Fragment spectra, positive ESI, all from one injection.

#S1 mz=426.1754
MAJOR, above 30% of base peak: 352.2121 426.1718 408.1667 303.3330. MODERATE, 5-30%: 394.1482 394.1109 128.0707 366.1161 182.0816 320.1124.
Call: Best ion formula, uncertain: C20H28NO9+. Confidence 0.59. RT 6.7 min.
Peak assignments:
- m/z 128.0707 C6H10NO2+
- m/z 182.0816 C9H12NO3+
- m/z 320.1124 C13H20O9+•
- m/z 408.1667 C20H26NO8+ (loss of H2O)

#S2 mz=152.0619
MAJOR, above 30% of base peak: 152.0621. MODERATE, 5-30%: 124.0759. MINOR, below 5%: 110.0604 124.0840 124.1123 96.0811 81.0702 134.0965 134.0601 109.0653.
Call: No confident match or formula. RT 6.6 min.

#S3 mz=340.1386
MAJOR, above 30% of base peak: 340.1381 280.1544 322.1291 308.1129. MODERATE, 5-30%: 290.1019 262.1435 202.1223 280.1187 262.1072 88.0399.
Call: Losses from the precursor: H2O to 322.1291, CH4O to 308.1129, C2H4O2 to 280.1187. Ranked ion formulas (unconfirmed): C16H22NO7+, score 0.92. Top candidate: [M+H]+ of C16H21NO7. Under C16H22NO7+: fragment formulas: 322.1291 C16H20NO6+, 308.1129 C15H18NO6+, 280.1187 C14H18NO5+, 262.1072 C14H16NO4+, 202.1223 C13H16NO+, 88.0399 C3H6NO2+. RT 6.6 min.

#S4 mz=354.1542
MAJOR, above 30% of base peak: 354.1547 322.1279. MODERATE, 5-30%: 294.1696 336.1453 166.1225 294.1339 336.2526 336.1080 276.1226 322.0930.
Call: Ion formula C17H24NO7+; adduct and structure open. RT 6.6 min.

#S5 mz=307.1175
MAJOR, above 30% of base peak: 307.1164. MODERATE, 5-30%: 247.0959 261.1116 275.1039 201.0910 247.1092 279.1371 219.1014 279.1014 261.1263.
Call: Ion formula C16H19O6+; adduct and structure open. This scan alone may not settle the call. RT 6.7 min.

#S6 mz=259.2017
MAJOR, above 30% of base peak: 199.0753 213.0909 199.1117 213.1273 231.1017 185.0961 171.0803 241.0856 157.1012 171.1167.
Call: Best ion formula, uncertain: C13H27N2O3+. The call may need more than this one scan. RT 6.7 min.

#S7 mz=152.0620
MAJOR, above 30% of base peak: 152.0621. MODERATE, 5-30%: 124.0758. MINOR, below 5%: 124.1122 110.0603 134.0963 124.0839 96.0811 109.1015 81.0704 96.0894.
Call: No confident match or formula. RT 6.7 min.

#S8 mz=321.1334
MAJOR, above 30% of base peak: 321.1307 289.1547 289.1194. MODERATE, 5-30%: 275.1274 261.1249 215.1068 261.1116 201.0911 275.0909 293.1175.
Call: Ion formula C17H21O6+; adduct and structure open. This scan alone may not settle the call. RT 6.7 min.

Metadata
Listed for the study as a whole: Synechococcus, environmental samples
Acquired on: Orbitrap QExactive HF
Preparation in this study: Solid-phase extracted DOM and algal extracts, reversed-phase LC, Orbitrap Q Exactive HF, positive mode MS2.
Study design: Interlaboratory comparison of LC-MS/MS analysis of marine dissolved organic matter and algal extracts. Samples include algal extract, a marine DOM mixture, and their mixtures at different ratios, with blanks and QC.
Material: mixture of algal extract and marine DOM
Study: DOM Interlab-LCMS 2021 - lab15
